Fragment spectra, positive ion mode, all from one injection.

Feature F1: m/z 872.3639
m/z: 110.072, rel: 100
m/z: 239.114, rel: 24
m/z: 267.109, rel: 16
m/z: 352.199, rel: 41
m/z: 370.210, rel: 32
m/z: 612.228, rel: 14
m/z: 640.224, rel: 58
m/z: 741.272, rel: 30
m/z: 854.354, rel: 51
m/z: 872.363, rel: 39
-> Mass differences fit H2O to 854.354. No confident formula. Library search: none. It comes off at 122 s.

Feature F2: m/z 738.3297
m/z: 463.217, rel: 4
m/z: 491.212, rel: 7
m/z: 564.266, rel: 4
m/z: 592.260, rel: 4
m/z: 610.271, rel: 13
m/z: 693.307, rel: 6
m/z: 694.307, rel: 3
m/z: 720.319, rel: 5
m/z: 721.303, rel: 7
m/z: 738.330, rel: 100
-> C30H49N7NaO13+; most likely C30H49N7O13 as [M+Na]+. No structure assigned. Estimated probability 0.82. It comes off at 130 s.
Fragment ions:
- 693.307: C29H46N6NaO12+
- 720.319: C30H47N7NaO12+
- 721.303: C30H46N6NaO13+
- 738.330: precursor

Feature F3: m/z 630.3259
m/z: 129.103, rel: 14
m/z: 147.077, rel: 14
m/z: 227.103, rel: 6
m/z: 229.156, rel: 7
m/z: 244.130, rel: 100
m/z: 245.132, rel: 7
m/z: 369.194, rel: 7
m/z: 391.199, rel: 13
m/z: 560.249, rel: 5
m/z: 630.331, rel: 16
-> C30H44N7O8+; most likely C30H43N7O8 as [M+H]+. No structure assigned. This scan alone may not settle the call. Estimated probability 0.72. It comes off at 132 s.
Fragment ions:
- 129.103: C6H13N2O+
- 147.077: C5H11N2O3+
- 229.156: C11H21N2O3+
- 391.199: C19H27N4O5+
- 560.249: C25H34N7O8+
- 630.331: precursor
Chance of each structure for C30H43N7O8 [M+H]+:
- NCCCCC(NC(=O)C1CCC(=O)N1)C(=O)NC(Cc1ccccc1)C(=O)N1CCCC1C(=O)NC(CCC(N)=O)C(=O)O (in silico), p=0.16
- other, p=0.84

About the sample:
Sample origin: Streptomyces sp.
MS platform: Q Exactive
Extract: methanol
Time: 14 days
Method: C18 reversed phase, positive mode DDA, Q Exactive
Material: culture extract
Medium: ISP-2 agar
Data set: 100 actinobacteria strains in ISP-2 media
